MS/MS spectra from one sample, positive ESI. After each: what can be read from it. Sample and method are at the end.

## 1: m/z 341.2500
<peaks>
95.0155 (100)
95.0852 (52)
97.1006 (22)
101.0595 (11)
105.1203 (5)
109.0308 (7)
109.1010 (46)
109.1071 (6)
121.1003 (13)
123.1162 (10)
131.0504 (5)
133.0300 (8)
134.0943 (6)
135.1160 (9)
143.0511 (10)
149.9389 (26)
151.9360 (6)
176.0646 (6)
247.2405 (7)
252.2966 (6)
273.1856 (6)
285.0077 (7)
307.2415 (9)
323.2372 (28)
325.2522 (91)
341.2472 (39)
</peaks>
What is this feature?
Fragments with one fitting formula: 135.1160 C10H15+, 123.1162 C9H15+, 121.1003 C9H13+, 109.1010 C8H13+, 101.0595 C5H9O2+, 97.1006 C7H13+, 95.0852 C7H11+. No confident formula. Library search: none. Elutes at 1.7 min.

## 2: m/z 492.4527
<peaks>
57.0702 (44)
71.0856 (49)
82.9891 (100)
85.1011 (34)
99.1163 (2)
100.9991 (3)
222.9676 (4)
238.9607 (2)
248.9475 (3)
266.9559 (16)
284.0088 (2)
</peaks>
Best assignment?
Fragments with one fitting formula: 85.1011 C6H13+, 71.0856 C5H11+, 57.0702 C4H9+. No confident formula. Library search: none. Elutes at 1.6 min.

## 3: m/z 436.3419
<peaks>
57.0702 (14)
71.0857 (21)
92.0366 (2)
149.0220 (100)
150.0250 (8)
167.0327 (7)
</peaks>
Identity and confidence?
Fragments with one fitting formula: 71.0857 C5H11+, 57.0702 C4H9+. Tentative formulas, best first: C23H50NO4S+, score 0.27. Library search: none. Elutes at 1.5 min.

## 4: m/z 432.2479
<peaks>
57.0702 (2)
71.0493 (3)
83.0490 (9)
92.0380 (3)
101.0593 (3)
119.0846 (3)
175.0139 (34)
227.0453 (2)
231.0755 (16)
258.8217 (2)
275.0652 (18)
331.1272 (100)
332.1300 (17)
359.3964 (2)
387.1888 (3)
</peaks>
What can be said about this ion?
Fragments with one fitting formula: 83.0490 C5H7O+. Tentative formulas, best first: C21H39NO6P+, score 0.34. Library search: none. Elutes at 1.8 min.

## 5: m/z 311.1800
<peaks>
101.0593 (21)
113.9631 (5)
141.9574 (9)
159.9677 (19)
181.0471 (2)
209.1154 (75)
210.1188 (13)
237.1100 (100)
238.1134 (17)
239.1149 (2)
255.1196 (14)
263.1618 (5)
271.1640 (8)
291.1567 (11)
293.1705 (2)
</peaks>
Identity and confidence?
Fragments with one fitting formula: 101.0593 C5H9O2+. No confident formula. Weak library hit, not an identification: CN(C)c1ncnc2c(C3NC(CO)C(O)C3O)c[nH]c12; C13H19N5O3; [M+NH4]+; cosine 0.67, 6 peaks. Elutes at 1.8 min.

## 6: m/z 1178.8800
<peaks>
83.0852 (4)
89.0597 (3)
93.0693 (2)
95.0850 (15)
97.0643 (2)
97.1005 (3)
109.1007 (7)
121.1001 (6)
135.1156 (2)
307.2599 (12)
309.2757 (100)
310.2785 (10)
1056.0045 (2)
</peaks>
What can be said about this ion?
Fragments with one fitting formula: 121.1001 C9H13+, 109.1007 C8H13+, 95.0850 C7H11+. No confident formula. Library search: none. Elutes at 1.6 min.

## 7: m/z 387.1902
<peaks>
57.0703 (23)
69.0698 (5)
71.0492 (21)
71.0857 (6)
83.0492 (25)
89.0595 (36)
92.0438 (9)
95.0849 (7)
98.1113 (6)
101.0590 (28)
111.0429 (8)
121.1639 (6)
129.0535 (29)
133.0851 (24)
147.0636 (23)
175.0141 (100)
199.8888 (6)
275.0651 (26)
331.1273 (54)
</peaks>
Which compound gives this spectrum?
Ion formula probably C21H27N2O5+. Confidence 0.76. Elutes at 1.8 min.
Peak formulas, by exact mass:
- 57.0703 C4H9+
- 69.0698 C5H9+
- 71.0492 C4H7O+
- 71.0857 C5H11+
- 83.0492 C5H7O+
- 95.0849 C7H11+
- 101.0590 C5H9O2+
- 111.0429 C6H7O2+
- 129.0535 C6H9O3+
- 147.0636 C6H11O4+
- 275.0651 C13H11N2O5+
- 331.1273 C17H19N2O5+ (loss of C4H8)

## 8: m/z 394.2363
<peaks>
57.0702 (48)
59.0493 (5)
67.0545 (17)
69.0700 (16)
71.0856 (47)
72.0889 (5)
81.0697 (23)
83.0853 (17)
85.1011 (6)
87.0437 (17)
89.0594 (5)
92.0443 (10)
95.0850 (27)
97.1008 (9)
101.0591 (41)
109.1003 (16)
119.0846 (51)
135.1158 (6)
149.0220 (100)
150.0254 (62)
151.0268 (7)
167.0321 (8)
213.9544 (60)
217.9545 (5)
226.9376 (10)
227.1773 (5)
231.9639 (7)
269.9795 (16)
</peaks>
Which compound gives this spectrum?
Fragments with one fitting formula: 135.1158 C10H15+, 119.0846 C9H11+, 109.1003 C8H13+, 101.0591 C5H9O2+, 97.1008 C7H13+, 95.0850 C7H11+, 87.0437 C4H7O2+, 85.1011 C6H13+, 83.0853 C6H11+, 81.0697 C6H9+, 71.0856 C5H11+, 69.0700 C5H9+, 67.0545 C5H7+, 59.0493 C3H7O+, 57.0702 C4H9+. No confident formula. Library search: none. Elutes at 1.6 min.

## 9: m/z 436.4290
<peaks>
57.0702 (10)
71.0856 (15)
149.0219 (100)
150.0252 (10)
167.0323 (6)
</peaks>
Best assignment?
Fragments with one fitting formula: 71.0856 C5H11+, 57.0702 C4H9+. No confident formula. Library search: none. Elutes at 1.5 min.

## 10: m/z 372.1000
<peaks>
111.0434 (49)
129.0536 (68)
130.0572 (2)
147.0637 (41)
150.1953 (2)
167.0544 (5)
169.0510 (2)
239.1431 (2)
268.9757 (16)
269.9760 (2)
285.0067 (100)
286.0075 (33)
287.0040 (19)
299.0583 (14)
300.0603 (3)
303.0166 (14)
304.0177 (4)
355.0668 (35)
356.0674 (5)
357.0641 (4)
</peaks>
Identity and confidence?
Reads as siloxane background ion. Confidence 0.95. Elutes at 1.1 min.

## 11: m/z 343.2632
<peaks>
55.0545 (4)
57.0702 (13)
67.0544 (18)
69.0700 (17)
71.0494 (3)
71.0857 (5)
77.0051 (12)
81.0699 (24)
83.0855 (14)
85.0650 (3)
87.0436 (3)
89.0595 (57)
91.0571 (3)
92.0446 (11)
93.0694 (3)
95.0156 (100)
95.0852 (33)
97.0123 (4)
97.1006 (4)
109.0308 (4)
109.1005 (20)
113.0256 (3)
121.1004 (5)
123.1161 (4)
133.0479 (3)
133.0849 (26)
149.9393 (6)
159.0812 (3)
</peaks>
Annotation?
Ion formula probably C20H39O2S+. Confidence 0.62. Elutes at 1.7 min.
Peak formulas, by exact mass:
- 55.0545 C4H7+
- 57.0702 C4H9+
- 67.0544 C5H7+
- 69.0700 C5H9+
- 71.0857 C5H11+
- 77.0051 C2H5OS+
- 81.0699 C6H9+
- 83.0855 C6H11+
- 95.0156 C2H7O2S+
- 95.0852 C7H11+
- 97.1006 C7H13+
- 109.0308 C3H9O2S+
- 109.1005 C8H13+
- 121.1004 C9H13+
Chance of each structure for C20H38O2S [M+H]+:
- 0.16 CCCCCC=CCC=CCCCCCCCCS(=O)CCO (in silico)
- 0.84 other

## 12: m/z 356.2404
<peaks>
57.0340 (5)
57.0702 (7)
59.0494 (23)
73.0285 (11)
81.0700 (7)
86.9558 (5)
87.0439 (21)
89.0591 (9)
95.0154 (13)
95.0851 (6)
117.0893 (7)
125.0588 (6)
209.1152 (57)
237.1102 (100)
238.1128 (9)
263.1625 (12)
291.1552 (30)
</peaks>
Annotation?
Composition C19H34NO5+; not identified further. Some main peaks are unassigned, so the spectrum may be mixed. Elutes at 1.8 min.

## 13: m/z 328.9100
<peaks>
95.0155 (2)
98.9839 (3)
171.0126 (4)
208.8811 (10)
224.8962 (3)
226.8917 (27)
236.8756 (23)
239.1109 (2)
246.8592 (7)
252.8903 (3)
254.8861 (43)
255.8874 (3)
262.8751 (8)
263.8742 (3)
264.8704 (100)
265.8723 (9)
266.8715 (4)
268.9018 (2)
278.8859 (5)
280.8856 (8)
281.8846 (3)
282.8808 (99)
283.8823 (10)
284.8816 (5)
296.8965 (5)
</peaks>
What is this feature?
Reads as inorganic or metal-containing ion. Confidence 0.80. Elutes at 1.6 min.

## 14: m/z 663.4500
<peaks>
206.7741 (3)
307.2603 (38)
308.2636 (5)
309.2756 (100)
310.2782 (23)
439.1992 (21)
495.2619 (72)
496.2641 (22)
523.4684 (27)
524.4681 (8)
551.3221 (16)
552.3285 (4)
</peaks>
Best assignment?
Ion formula probably C42H64O4P+. Some main peaks are unassigned, so the spectrum may be mixed. Elutes at 1.6 min.

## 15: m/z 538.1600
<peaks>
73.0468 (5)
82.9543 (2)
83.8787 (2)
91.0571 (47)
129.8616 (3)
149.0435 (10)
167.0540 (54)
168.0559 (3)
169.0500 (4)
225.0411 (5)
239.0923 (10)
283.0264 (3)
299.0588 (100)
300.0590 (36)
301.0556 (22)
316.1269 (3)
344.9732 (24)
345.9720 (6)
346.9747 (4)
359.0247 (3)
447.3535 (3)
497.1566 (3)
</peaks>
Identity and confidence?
Reads as siloxane background ion. Confidence 0.95. Elutes at 1.7 min.

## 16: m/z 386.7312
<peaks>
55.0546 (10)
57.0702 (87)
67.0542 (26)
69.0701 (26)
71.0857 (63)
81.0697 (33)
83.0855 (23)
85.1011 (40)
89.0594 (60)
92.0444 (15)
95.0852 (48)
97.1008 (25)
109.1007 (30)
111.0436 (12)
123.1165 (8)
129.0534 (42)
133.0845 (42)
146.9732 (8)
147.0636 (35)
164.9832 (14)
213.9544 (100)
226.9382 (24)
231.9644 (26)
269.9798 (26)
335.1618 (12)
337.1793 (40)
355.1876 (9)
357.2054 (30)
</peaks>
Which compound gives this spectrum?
Fragments with one fitting formula: 123.1165 C9H15+, 111.0436 C6H7O2+, 109.1007 C8H13+, 97.1008 C7H13+, 95.0852 C7H11+, 89.0594 C4H9O2+, 85.1011 C6H13+, 83.0855 C6H11+, 81.0697 C6H9+, 71.0857 C5H11+, 69.0701 C5H9+, 67.0542 C5H7+, 57.0702 C4H9+. Possible markers: 89.0594 (polyethylene glycol unit). No confident formula. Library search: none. Elutes at 1.6 min.

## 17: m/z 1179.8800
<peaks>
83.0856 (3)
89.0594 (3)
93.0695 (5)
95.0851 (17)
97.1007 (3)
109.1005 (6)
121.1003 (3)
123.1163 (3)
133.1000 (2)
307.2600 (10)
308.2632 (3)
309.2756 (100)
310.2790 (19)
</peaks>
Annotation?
Fragments with one fitting formula: 109.1005 C8H13+, 95.0851 C7H11+, 93.0695 C7H9+. No confident formula. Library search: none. Elutes at 1.6 min.

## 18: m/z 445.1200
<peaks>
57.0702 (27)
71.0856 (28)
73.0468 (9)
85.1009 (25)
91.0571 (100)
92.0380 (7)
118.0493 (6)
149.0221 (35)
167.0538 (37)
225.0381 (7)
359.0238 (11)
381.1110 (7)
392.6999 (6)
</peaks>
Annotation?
Fragments with one fitting formula: 118.0493 C4H8NO3+, 85.1009 C6H13+, 71.0856 C5H11+, 57.0702 C4H9+. No confident formula. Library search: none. Elutes at 1.1 min.

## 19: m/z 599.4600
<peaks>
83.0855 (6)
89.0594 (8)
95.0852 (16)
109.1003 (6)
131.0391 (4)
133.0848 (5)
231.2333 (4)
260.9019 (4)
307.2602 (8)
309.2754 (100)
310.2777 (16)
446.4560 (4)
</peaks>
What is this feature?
Fragments with one fitting formula: 109.1003 C8H13+, 95.0852 C7H11+, 89.0594 C4H9O2+, 83.0855 C6H11+. No confident formula. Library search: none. Elutes at 1.7 min.

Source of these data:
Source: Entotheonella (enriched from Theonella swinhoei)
Mass spectrometer: Q Exactive
Project: Theonella swinhoei (yellow chemotype) and Entotheonella enriched cell fractions
